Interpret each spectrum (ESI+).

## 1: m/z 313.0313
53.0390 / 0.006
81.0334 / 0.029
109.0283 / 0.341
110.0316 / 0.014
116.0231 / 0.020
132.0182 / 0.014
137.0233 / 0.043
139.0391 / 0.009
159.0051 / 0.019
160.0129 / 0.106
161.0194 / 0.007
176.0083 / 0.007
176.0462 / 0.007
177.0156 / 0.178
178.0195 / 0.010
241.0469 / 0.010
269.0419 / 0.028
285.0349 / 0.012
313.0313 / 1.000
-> C14H10NaO7+; most likely C14H10O7 as [M+Na]+. No structure assigned. Retention time: 38 s.
Peaks:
  m/z 81.0334 C5H5O+
  m/z 109.0283 C6H5O2+
  m/z 137.0233 C7H5O3+
  m/z 159.0051 C7H4NaO3+
  m/z 160.0129 C7H5NaO3+•
  m/z 177.0156 C7H6NaO4+
  m/z 269.0419 C13H10NaO5+
  m/z 313.0313 C14H10NaO7+ (precursor)

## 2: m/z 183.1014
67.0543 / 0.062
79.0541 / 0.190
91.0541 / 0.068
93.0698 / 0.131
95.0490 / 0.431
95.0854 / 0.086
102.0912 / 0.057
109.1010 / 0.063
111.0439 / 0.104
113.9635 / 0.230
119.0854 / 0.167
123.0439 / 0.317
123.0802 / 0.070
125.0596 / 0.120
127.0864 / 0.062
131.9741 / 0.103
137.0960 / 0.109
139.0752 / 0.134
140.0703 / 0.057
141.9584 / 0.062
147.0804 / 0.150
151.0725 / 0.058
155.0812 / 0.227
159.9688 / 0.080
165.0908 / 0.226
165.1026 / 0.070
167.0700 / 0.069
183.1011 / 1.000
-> C10H15O3+; most likely C10H14O3 as [M+H]+. No structure assigned. Retention time: 40 s.
Peaks:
  m/z 67.0543 C5H7+
  m/z 79.0541 C6H7+
  m/z 91.0541 C7H7+
  m/z 93.0698 C7H9+
  m/z 95.0490 C6H7O+
  m/z 95.0854 C7H11+
  m/z 109.1010 C8H13+
  m/z 111.0439 C6H7O2+
  m/z 119.0854 C9H11+
  m/z 123.0439 C7H7O2+
  m/z 123.0802 C8H11O+
  m/z 125.0596 C7H9O2+
  m/z 137.0960 C9H13O+
  m/z 139.0752 C8H11O2+
  m/z 147.0804 C10H11O+
  m/z 165.0908 C10H13O2+
  m/z 167.0700 C9H11O3+
  m/z 183.1011 C10H15O3+ (precursor)

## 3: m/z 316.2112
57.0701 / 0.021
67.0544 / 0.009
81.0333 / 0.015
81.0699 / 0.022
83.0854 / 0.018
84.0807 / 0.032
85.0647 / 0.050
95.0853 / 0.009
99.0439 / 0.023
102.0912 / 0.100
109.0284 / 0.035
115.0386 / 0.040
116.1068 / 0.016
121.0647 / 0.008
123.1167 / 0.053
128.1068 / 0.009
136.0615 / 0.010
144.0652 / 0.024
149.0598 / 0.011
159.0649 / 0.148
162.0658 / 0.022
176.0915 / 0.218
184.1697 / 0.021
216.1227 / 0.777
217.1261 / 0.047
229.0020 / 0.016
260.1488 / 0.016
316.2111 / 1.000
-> [M+H]+ of C16H29NO5; best candidate, uncertain: COC(=O)CCC(=O)OCCN1C(C)(C)CC(O)CC1(C)C. Retention time: 40 s.
Peaks:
  m/z 84.0807 C5H10N+
  m/z 85.0647 C5H9O+
  m/z 102.0912 C5H12NO+
  m/z 109.0284 C6H5O2+
  m/z 115.0386 C5H7O3+
  m/z 123.1167 C9H15+
  m/z 159.0649 C7H11O4+
  m/z 176.0915 C7H14NO4+
  m/z 216.1227 C10H18NO4+
  m/z 316.2111 C16H30NO5+ (precursor)
Structure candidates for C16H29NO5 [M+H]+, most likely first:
  COC(=O)CCC(=O)OCCN1C(C)(C)CC(O)CC1(C)C: 0.65
  C=C(CC(=O)OC)OOCCN1C(C)(C)CC(O)CC1(C)C: 0.06
  COC(=O)CCC(=O)OCCN1C(C)(C)CCC(O)C1(C)C: 0.03
  none of these: 0.26

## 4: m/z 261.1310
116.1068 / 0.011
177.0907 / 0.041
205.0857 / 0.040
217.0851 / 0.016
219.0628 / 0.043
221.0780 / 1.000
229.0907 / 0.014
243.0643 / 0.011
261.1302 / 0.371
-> Ion formula probably C10H22NaO6+. This ion alone may not settle the call. Some main peaks are unassigned, so the spectrum may be mixed. Retention time: 43 s.

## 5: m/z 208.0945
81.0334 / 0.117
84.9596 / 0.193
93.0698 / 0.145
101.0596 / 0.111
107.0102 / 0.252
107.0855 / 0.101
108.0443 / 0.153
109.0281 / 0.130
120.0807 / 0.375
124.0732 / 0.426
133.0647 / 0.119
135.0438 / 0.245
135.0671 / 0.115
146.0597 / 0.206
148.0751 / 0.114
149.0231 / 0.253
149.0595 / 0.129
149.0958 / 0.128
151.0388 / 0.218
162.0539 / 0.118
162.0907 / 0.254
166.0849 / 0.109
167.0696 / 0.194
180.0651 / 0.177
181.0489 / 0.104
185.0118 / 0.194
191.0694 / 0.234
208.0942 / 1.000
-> Ion formula probably C9H15NNaO3+. This ion alone may not settle the call. Retention time: 45 s.
Peaks:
  m/z 81.0334 C5H5O+
  m/z 93.0698 C7H9+
  m/z 101.0596 C5H9O2+
  m/z 107.0102 C4H4NaO2+
  m/z 107.0855 C8H11+
  m/z 108.0443 C6H6NO+
  m/z 109.0281 C6H5O2+
  m/z 120.0807 C8H10N+
  m/z 124.0732 C5H11NNaO+
  m/z 133.0647 C9H9O+
  m/z 135.0438 C8H7O2+
  m/z 135.0671 C8H9NO+•
  m/z 148.0751 C9H10NO+
  m/z 149.0595 C9H9O2+
  m/z 167.0696 C9H11O3+
  m/z 208.0942 C9H15NNaO3+ (precursor)

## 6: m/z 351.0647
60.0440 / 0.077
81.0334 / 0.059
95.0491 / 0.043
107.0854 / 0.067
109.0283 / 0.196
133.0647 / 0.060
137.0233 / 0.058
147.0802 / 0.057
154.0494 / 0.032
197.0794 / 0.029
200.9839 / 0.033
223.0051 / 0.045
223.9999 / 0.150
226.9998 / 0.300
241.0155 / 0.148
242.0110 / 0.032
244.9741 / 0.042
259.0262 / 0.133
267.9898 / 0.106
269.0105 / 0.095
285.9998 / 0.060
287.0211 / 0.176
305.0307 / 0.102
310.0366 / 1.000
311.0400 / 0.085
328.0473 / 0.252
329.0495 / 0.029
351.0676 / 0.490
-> Reads as iron adduct ion (FeC14H19N2O5+). Retention time: 49 s.

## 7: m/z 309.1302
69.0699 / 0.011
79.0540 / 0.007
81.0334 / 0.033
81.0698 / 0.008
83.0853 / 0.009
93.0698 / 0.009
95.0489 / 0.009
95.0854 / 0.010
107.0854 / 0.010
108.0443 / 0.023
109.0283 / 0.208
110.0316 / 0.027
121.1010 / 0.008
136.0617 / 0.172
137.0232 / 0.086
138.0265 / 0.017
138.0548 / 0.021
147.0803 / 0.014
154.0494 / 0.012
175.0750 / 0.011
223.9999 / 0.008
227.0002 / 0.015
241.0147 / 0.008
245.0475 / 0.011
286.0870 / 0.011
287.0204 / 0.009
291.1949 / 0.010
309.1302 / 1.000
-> [M+Na]+ of C14H22O6; best candidate, uncertain: C=C(C)C(=O)OCCOCCOCCOC(=O)C(=C)C. This ion alone may not settle the call. Retention time: 50 s.
Peaks:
  m/z 69.0699 C5H9+
  m/z 81.0334 C5H5O+
  m/z 81.0698 C6H9+
  m/z 83.0853 C6H11+
  m/z 93.0698 C7H9+
  m/z 95.0489 C6H7O+
  m/z 95.0854 C7H11+
  m/z 107.0854 C8H11+
  m/z 109.0283 C6H5O2+
  m/z 137.0232 C7H5O3+
  m/z 147.0803 C10H11O+
  m/z 175.0750 C11H11O2+
  m/z 309.1302 C14H22NaO6+ (precursor)

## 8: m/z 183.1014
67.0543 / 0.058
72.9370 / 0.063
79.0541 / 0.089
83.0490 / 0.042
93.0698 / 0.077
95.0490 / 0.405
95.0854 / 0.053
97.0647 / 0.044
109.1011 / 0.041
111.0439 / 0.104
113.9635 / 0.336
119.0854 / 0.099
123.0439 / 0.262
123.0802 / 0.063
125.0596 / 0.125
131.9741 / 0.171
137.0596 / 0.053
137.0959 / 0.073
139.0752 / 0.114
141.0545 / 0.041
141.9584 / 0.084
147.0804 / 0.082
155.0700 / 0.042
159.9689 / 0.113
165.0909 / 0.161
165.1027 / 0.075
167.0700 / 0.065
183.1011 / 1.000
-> C10H15O3+; most likely C10H14O3 as [M+H]+. No structure assigned. Retention time: 51 s.
Peaks:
  m/z 67.0543 C5H7+
  m/z 79.0541 C6H7+
  m/z 83.0490 C5H7O+
  m/z 93.0698 C7H9+
  m/z 95.0490 C6H7O+
  m/z 95.0854 C7H11+
  m/z 97.0647 C6H9O+
  m/z 109.1011 C8H13+
  m/z 111.0439 C6H7O2+
  m/z 119.0854 C9H11+
  m/z 123.0439 C7H7O2+
  m/z 123.0802 C8H11O+
  m/z 125.0596 C7H9O2+
  m/z 137.0596 C8H9O2+
  m/z 137.0959 C9H13O+
  m/z 139.0752 C8H11O2+
  m/z 141.0545 C7H9O3+
  m/z 147.0804 C10H11O+
  m/z 155.0700 C8H11O3+
  m/z 165.0909 C10H13O2+
  m/z 167.0700 C9H11O3+
  m/z 183.1011 C10H15O3+ (precursor)

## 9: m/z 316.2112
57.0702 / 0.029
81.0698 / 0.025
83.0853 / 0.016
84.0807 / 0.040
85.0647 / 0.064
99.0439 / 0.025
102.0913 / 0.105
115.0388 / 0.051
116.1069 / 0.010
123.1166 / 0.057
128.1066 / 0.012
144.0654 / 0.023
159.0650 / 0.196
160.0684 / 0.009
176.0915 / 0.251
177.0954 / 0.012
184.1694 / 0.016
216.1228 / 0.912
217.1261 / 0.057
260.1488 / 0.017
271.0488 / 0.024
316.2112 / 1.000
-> [M+H]+ of C16H29NO5; best candidate, uncertain: COC(=O)CCC(=O)OCCN1C(C)(C)CC(O)CC1(C)C. Retention time: 51 s.
Peaks:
  m/z 84.0807 C5H10N+
  m/z 85.0647 C5H9O+
  m/z 102.0913 C5H12NO+
  m/z 115.0388 C5H7O3+
  m/z 123.1166 C9H15+
  m/z 159.0650 C7H11O4+
  m/z 176.0915 C7H14NO4+
  m/z 216.1228 C10H18NO4+
  m/z 316.2112 C16H30NO5+ (precursor)
Structure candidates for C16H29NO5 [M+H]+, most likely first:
  COC(=O)CCC(=O)OCCN1C(C)(C)CC(O)CC1(C)C: 0.66
  C=C(CC(=O)OC)OOCCN1C(C)(C)CC(O)CC1(C)C: 0.06
  COC(=O)CCC(=O)OCCN1C(C)(C)CCC(O)C1(C)C: 0.03
  none of these: 0.25

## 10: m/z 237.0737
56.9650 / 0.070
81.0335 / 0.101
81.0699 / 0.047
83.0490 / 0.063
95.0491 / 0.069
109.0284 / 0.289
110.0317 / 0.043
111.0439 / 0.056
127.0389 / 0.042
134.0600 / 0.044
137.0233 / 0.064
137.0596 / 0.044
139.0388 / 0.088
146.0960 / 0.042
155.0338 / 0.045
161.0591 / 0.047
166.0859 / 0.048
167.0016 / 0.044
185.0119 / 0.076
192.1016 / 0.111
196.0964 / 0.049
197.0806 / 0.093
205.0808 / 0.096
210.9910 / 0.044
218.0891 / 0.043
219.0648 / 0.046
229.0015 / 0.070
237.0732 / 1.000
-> Ion formula probably C10H14NaO5+. This scan alone may not settle the call. Retention time: 52 s.
Peaks:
  m/z 81.0335 C5H5O+
  m/z 81.0699 C6H9+
  m/z 83.0490 C5H7O+
  m/z 95.0491 C6H7O+
  m/z 109.0284 C6H5O2+
  m/z 111.0439 C6H7O2+
  m/z 127.0389 C6H7O3+
  m/z 137.0233 C7H5O3+
  m/z 137.0596 C8H9O2+
  m/z 139.0388 C7H7O3+
  m/z 155.0338 C7H7O4+
  m/z 161.0591 C10H9O2+
  m/z 197.0806 C10H13O4+
  m/z 237.0732 C10H14NaO5+ (precursor)

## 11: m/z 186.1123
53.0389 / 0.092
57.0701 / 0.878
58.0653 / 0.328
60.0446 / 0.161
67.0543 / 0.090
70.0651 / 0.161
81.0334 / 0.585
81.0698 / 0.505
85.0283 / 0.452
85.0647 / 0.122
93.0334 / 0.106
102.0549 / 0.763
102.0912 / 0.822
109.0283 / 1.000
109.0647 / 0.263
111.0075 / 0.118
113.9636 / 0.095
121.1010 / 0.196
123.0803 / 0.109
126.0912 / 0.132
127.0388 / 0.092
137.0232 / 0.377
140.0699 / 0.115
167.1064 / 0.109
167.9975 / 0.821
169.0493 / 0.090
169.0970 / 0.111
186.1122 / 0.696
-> C9H16NO3+; most likely C9H15NO3 as [M+H]+. No structure assigned. Retention time: 52 s.
Peaks:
  m/z 53.0389 C4H5+
  m/z 57.0701 C4H9+
  m/z 58.0653 C3H8N+
  m/z 60.0446 C2H6NO+
  m/z 67.0543 C5H7+
  m/z 70.0651 C4H8N+
  m/z 81.0334 C5H5O+
  m/z 81.0698 C6H9+
  m/z 85.0283 C4H5O2+
  m/z 85.0647 C5H9O+
  m/z 93.0334 C6H5O+
  m/z 102.0549 C4H8NO2+
  m/z 102.0912 C5H12NO+
  m/z 109.0283 C6H5O2+
  m/z 109.0647 C7H9O+
  m/z 123.0803 C8H11O+
  m/z 126.0912 C7H12NO+
  m/z 127.0388 C6H7O3+
  m/z 140.0699 C7H10NO2+
  m/z 186.1122 C9H16NO3+ (precursor)

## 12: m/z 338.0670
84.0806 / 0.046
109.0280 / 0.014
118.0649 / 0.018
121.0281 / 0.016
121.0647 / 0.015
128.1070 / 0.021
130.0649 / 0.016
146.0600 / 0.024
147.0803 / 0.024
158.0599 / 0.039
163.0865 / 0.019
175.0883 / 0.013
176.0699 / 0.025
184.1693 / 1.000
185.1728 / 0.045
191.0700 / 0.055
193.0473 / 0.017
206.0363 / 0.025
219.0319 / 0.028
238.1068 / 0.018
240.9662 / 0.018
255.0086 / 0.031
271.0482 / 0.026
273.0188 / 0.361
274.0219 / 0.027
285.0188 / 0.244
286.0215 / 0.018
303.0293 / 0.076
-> C12H18Cl2N3O4+; most likely C12H14Cl2N2O4 as [M+NH4]+. No structure assigned. Some main peaks are unassigned, so the spectrum may be mixed. Retention time: 55 s.

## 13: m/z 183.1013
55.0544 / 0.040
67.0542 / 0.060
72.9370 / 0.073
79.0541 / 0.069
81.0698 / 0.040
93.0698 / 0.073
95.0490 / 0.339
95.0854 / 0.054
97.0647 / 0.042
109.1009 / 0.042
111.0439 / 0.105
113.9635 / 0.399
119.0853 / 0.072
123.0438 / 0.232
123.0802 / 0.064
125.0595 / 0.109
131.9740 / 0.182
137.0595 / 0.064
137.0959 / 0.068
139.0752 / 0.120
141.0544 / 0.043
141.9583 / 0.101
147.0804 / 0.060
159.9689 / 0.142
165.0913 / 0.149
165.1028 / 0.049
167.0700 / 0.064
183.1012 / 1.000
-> C10H15O3+; most likely C10H14O3 as [M+H]+. No structure assigned. Retention time: 61 s.
Peaks:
  m/z 55.0544 C4H7+
  m/z 67.0542 C5H7+
  m/z 79.0541 C6H7+
  m/z 81.0698 C6H9+
  m/z 93.0698 C7H9+
  m/z 95.0490 C6H7O+
  m/z 95.0854 C7H11+
  m/z 97.0647 C6H9O+
  m/z 109.1009 C8H13+
  m/z 111.0439 C6H7O2+
  m/z 119.0853 C9H11+
  m/z 123.0438 C7H7O2+
  m/z 123.0802 C8H11O+
  m/z 125.0595 C7H9O2+
  m/z 137.0595 C8H9O2+
  m/z 137.0959 C9H13O+
  m/z 139.0752 C8H11O2+
  m/z 141.0544 C7H9O3+
  m/z 147.0804 C10H11O+
  m/z 165.0913 C10H13O2+
  m/z 167.0700 C9H11O3+
  m/z 183.1012 C10H15O3+ (precursor)

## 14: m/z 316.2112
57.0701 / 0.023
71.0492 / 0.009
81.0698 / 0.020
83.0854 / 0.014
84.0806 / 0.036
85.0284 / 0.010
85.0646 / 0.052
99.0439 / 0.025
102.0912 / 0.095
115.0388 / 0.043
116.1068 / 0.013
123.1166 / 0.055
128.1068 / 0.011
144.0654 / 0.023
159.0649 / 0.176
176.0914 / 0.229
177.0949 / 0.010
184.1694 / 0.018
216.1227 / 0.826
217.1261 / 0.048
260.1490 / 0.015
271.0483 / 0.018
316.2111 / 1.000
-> [M+H]+ of C16H29NO5; best candidate, uncertain: COC(=O)CCC(=O)OCCN1C(C)(C)CC(O)CC1(C)C. Retention time: 62 s.
Peaks:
  m/z 84.0806 C5H10N+
  m/z 85.0646 C5H9O+
  m/z 102.0912 C5H12NO+
  m/z 115.0388 C5H7O3+
  m/z 123.1166 C9H15+
  m/z 159.0649 C7H11O4+
  m/z 176.0914 C7H14NO4+
  m/z 216.1227 C10H18NO4+
  m/z 316.2111 C16H30NO5+ (precursor)
Structure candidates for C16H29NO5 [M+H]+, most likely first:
  COC(=O)CCC(=O)OCCN1C(C)(C)CC(O)CC1(C)C: 0.66
  C=C(CC(=O)OC)OOCCN1C(C)(C)CC(O)CC1(C)C: 0.06
  COC(=O)CCC(=O)OCCN1C(C)(C)CCC(O)C1(C)C: 0.03
  none of these: 0.25

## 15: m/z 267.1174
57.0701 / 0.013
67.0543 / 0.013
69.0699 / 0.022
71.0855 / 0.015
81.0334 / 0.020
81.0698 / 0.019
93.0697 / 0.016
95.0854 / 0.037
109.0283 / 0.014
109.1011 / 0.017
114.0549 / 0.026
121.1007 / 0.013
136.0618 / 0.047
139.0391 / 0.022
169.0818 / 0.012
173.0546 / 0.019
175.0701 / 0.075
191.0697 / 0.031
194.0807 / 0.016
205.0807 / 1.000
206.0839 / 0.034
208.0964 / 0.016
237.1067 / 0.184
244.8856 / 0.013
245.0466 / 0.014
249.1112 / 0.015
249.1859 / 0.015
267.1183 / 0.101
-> C8H16N6NaO3+; most likely C8H16N6O3 as [M+Na]+. No structure assigned. Retention time: 68 s.
Peaks:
  m/z 136.0618 C5H6N5+
  m/z 205.0807 C6H10N6NaO+
  m/z 237.1067 C7H14N6NaO2+
  m/z 267.1183 C8H16N6NaO3+ (precursor)
Structure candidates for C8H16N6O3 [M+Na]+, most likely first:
  COCN(COC)c1nc(N)nc(NCO)n1: 0.47
  COCNc1nc(NCO)nc(NCOC)n1: 0.10
  COCNc1nc(N)nc(N(CO)COC)n1: 0.05
  none of these: 0.38

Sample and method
Sample origin: Alternaria
Mass spectrometer: Q Exactive
Study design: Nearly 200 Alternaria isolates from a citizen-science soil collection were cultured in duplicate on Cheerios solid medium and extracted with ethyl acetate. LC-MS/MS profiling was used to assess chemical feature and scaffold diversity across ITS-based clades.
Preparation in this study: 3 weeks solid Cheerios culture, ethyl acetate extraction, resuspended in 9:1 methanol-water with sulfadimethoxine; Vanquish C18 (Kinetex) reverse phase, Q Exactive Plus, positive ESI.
Time: 3 weeks
Material: fungal culture extract
Method: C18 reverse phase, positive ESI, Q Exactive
Extract: ethyl acetate
Project: Chemical and Genetic Fungal Diversity
Tags: LCMS, ALTERNARIA
